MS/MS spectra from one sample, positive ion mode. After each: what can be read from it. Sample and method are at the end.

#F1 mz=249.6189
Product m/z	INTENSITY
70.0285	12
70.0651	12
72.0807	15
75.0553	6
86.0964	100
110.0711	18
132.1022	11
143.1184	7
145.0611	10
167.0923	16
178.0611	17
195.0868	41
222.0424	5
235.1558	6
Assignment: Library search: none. No formula scored well. tR 121 s. CE 30.

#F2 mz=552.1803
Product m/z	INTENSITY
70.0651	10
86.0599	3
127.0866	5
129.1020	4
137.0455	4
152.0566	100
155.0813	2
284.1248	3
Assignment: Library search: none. No formula scored well. Low-mass fragments fit 127.0866 C6H11N2O+, 70.0651 C4H8N+. tR 67 s. CE 30.

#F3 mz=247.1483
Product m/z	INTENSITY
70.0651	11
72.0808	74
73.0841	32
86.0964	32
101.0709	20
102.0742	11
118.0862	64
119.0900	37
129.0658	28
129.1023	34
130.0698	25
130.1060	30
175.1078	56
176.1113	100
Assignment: Likely formula C10H19N3O4 ([M+H]+, ion C10H20N3O4+). The selected precursor is its M+1 isotope peak. tR 92 s. CE 30.

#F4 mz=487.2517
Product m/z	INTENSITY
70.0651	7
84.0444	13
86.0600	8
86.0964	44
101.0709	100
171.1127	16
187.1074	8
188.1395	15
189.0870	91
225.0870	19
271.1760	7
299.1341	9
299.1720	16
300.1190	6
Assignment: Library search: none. No formula scored well. Low-mass fragments fit 171.1127 C8H15N2O2+, 101.0709 C4H9N2O+, 86.0964 C5H12N+, 86.0600 C4H8NO+, 84.0444 C4H6NO+, 70.0651 C4H8N+. Commonly read as 86.0964 (leucine or isoleucine immonium), though other structures fit. tR 71 s. CE 30.

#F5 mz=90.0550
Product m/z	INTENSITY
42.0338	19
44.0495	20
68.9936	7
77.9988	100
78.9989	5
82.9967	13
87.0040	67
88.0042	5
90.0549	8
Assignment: Ion formula C3H8NO2+; adduct and structure open. Some main peaks are unassigned, so the spectrum may be mixed. The spectrum may be mixed. tR 90 s. CE 30.

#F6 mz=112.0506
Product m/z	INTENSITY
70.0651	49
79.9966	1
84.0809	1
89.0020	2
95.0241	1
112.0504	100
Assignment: Ion formula C4H6N3O+; adduct and structure open. Possibly formed in the source. tR 42 s. CE 30.

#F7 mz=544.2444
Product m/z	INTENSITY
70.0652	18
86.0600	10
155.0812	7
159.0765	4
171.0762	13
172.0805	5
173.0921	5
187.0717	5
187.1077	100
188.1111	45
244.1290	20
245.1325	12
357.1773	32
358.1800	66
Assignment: Likely formula C22H34N6O10 ([M+H]+, ion C22H35N6O10+). The selected precursor is its M+1 isotope peak. tR 83 s. CE 30.

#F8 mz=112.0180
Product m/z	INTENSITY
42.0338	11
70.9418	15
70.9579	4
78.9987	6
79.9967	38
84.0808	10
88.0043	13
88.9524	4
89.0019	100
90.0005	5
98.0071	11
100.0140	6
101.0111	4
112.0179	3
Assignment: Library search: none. No formula scored well. tR 130 s. CE 30.

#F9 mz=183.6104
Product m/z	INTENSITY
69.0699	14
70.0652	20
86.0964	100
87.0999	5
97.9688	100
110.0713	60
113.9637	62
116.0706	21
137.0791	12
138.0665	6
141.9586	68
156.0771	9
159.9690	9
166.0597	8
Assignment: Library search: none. No formula scored well. The spectrum may be mixed. tR 90 s. CE 30.

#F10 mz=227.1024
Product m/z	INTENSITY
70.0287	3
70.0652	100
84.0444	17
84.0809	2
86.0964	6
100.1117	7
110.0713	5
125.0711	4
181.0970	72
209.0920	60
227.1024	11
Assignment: Tentatively Cyclo(Pro-Glu), O=C(O)CCC1NC(=O)C2CCCN2C1=O or a related isomer (C10H14N2O4, [M+H]+). Class: Carboxylic acids and derivatives. tR 121 s. CE 30.
Structure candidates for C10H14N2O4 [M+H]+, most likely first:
  Cyclo(Pro-Glu), O=C(O)CCC1NC(=O)C2CCCN2C1=O: 0.67
  none of these: 0.33
Assigned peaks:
  m/z 227.1024 C10H15N2O4+ precursor
  m/z 209.0920 C10H13N2O3+ (loss of H2O)
  m/z 181.0970 C9H13N2O2+ (loss of CH2O2)
  m/z 125.0711 C6H9N2O+
  m/z 86.0964 C5H12N+
  m/z 84.0444 C4H6NO+
  m/z 70.0652 C4H8N+

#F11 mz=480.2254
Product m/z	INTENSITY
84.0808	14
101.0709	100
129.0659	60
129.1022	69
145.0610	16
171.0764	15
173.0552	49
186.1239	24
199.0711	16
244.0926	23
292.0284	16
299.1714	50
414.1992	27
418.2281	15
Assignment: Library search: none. No formula scored well. Low-mass fragments fit 173.0552 C6H9N2O4+, 171.0764 C7H11N2O3+, 145.0610 C5H9N2O3+, 129.1022 C6H13N2O+, 129.0659 C5H9N2O2+, 101.0709 C4H9N2O+, 84.0808 C5H10N+. tR 120 s. CE 30.

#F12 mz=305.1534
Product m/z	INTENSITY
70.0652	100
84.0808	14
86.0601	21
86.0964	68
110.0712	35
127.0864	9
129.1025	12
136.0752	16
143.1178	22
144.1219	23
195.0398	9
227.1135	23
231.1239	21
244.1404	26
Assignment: Likely formula C12H21N3O6 ([M+H]+, ion C12H22N3O6+). The selected precursor is its M+1 isotope peak. tR 113 s. CE 30.

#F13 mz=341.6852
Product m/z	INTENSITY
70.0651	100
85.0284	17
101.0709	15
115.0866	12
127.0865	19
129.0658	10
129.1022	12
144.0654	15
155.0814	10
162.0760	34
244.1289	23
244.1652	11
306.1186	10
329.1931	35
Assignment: Likely multiply charged ion. Another ion of the same compound would help confirm this. tR 43 s. CE 30.

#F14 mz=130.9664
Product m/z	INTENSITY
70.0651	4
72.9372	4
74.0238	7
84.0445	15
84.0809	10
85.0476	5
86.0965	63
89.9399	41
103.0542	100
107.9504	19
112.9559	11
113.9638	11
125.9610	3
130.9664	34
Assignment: Reads as iron adduct ion (FeC2H5NO2+). tR 128 s. CE 30.

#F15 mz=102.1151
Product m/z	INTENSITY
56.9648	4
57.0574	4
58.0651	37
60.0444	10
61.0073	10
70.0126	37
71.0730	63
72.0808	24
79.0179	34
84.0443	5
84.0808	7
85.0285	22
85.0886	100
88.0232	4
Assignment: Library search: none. No formula scored well. Losses from the precursor: NH3 to 85.0886, CH5N to 71.0730. Low-mass fragments fit 72.0808 C4H10N+, 58.0651 C3H8N+. The spectrum may be mixed. tR 27 s. CE 30.

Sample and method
Organism: Lacticaseibacillus casei
MS platform: Thermo Orbitrap Exploris 120
Medium: MRS
Material: bacterial cells
Method: positive ion mode, reversed phase
Dose: 1.5 mM
Treatment: hydrogen peroxide oxidative stress
Time: 2 hours
Genotype: wild type
Dataset: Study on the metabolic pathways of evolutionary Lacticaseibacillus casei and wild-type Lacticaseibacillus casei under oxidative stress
